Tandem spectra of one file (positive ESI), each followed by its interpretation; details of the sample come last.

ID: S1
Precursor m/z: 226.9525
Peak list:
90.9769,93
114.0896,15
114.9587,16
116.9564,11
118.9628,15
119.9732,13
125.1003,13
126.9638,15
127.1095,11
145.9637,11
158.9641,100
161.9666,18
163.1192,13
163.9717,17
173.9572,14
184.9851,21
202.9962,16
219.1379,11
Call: Likely inorganic or metal-containing ion. Observed at 590 s.

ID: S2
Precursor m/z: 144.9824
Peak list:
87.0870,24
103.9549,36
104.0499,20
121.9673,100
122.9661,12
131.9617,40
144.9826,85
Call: Reads as iron adduct ion (FeC3H7NO2+). A better scan would help confirm this. Observed at 574 s.

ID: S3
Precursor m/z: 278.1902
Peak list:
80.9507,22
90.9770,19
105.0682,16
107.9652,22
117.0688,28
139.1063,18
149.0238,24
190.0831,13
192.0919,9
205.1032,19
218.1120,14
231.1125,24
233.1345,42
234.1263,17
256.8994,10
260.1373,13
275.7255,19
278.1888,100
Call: Ion formula probably C20H24N+. Observed at 572 s.

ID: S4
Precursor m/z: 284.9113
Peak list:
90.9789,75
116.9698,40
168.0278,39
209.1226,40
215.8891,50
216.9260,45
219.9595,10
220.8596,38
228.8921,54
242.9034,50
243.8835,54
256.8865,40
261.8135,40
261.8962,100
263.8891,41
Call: Likely inorganic or metal-containing ion. Observed at 568 s.

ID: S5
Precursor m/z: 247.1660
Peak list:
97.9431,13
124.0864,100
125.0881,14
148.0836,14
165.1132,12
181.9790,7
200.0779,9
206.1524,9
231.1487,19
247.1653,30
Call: Ion formula probably C12H19N6+. Observed at 596 s.
Fragment ions: 247.1653 = C12H19N6+ precursor | 231.1487 = C12H17N5+• | 165.1132 = C8H13N4+ (C4H6N2 lost) | 124.0864 = C6H10N3+

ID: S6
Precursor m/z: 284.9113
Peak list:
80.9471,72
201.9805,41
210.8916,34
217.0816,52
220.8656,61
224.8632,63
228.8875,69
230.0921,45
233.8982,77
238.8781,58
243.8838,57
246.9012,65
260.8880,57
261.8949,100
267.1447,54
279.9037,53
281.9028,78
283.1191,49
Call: Likely inorganic or metal-containing ion. Observed at 583 s.

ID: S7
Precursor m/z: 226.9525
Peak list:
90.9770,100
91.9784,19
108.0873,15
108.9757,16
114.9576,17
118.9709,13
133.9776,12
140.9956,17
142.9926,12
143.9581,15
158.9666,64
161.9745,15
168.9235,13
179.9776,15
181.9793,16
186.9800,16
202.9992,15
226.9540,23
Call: Likely inorganic or metal-containing ion. Observed at 585 s.

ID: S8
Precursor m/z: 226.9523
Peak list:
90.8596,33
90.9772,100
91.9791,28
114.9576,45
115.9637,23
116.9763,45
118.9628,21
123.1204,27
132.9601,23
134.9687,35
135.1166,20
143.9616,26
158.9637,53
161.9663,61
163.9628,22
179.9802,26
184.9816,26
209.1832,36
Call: Likely inorganic or metal-containing ion. Observed at 581 s.

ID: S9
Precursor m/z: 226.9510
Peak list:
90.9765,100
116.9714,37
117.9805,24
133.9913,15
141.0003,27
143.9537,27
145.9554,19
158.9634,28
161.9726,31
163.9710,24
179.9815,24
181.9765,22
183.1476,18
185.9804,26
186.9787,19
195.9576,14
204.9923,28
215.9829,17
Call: Likely inorganic or metal-containing ion. Observed at 576 s.

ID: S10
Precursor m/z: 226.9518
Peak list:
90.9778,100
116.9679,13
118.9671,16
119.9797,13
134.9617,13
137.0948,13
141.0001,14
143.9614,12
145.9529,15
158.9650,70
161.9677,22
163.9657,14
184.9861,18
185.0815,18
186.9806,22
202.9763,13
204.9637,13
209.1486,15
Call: Likely inorganic or metal-containing ion. Observed at 597 s.

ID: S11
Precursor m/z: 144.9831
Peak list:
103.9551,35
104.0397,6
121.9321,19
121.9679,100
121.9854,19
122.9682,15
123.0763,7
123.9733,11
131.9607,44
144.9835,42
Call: Reads as iron adduct ion (FeC3H7NO2+). A better scan would help confirm this. Observed at 580 s.

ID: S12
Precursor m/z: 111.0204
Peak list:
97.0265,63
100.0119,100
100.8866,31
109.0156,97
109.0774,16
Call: Ion formula probably C2H8O3P+. A better scan would help confirm this. Observed at 562 s.

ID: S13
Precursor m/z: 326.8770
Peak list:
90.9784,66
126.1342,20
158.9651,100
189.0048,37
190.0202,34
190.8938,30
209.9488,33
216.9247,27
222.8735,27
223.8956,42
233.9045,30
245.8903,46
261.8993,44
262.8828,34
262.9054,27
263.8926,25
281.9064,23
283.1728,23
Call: Likely inorganic or metal-containing ion. Observed at 591 s.

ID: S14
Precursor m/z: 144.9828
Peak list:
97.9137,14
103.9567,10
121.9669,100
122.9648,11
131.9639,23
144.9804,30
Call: Likely inorganic or metal-containing ion. Observed at 593 s.

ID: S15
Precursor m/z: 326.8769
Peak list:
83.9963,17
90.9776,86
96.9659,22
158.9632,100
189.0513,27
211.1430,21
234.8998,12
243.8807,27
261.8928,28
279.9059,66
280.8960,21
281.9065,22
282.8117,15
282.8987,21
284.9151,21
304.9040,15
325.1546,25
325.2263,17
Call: Likely inorganic or metal-containing ion. Observed at 576 s.

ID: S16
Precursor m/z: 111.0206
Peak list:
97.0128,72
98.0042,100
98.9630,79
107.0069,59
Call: Ion formula probably C2H8O3P+. A better scan would help confirm this. Some main peaks are unassigned, so the spectrum may be mixed. Observed at 563 s.

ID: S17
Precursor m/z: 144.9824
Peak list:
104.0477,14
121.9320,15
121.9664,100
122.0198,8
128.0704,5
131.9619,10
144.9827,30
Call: Reads as iron adduct ion (FeC3H7NO2+). A better scan would help confirm this. Observed at 566 s.

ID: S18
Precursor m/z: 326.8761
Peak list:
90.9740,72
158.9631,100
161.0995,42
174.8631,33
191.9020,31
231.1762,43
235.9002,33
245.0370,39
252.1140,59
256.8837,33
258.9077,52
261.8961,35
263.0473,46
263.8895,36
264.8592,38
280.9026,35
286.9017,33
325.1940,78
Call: Likely inorganic or metal-containing ion. Observed at 587 s.

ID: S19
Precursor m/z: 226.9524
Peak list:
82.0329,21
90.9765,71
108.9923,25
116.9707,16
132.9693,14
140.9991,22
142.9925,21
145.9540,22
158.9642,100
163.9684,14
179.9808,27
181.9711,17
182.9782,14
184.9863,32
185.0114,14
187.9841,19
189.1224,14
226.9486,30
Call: Likely inorganic or metal-containing ion. Observed at 594 s.

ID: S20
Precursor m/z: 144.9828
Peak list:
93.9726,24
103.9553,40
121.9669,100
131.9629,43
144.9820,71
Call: Reads as iron adduct ion (FeC3H7NO2+). A better scan would help confirm this. Observed at 581 s.

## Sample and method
Organism: Homo sapiens
Mass spectrometer: maXis
Extract: ethanol-water (1:1)
Method: C18 reverse phase, ESI positive, maXis
Material: skin swab
Clinical group: healthy
Dataset: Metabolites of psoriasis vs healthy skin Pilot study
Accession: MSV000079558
